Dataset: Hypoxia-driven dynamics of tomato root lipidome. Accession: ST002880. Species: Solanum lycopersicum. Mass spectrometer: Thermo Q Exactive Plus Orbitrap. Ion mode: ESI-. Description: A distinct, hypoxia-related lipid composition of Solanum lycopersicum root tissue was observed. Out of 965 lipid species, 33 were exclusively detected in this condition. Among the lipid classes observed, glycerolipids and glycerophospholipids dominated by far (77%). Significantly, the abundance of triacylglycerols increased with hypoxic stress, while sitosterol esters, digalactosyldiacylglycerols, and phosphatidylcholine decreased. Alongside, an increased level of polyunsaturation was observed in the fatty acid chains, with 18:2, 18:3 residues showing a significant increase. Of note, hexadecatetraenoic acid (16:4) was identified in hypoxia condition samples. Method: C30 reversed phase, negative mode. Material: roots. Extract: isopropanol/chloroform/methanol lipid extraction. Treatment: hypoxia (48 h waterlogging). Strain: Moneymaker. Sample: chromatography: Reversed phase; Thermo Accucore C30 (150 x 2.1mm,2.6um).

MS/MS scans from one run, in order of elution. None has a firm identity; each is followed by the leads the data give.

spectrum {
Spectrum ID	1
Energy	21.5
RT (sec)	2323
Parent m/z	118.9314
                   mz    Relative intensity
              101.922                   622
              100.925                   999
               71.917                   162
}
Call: Reads as inorganic or metal-containing ion. A better scan would help confirm this. The spectrum may be mixed.

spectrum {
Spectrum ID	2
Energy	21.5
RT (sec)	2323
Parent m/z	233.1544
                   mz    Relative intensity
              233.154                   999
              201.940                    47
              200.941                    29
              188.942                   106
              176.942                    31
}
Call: Reads as inorganic or metal-containing ion. A better scan would help confirm this.

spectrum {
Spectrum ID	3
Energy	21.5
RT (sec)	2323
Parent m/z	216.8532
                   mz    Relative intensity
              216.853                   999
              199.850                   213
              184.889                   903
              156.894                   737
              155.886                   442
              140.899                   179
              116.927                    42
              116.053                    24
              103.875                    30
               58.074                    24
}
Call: Reads as inorganic or metal-containing ion. The spectrum may be mixed.

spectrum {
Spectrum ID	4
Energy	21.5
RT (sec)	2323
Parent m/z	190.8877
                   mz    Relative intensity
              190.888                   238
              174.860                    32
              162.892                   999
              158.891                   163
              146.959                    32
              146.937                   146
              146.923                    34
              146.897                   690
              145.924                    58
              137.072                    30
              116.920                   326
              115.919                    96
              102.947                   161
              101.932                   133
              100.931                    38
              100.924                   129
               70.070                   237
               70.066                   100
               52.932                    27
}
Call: Reads as inorganic or metal-containing ion. The spectrum may be mixed.

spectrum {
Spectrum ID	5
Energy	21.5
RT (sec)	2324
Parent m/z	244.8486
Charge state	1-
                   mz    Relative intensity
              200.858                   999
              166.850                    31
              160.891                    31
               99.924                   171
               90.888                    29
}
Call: Reads as inorganic or metal-containing ion. A better scan would help confirm this.

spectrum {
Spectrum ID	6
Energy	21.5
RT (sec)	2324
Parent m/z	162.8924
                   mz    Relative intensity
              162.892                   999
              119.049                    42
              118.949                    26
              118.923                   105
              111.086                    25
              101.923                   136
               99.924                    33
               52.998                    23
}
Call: Reads as inorganic or metal-containing ion.

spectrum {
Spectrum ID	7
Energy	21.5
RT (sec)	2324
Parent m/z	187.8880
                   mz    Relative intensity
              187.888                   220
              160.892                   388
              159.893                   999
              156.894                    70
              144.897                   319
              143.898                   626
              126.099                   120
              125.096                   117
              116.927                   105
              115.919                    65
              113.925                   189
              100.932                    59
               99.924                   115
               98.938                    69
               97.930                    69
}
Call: Reads as inorganic or metal-containing ion.

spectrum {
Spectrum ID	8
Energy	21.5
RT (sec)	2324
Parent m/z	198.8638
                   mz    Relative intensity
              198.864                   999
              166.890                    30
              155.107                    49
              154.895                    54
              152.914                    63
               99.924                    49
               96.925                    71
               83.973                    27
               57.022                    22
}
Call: Reads as inorganic or metal-containing ion.
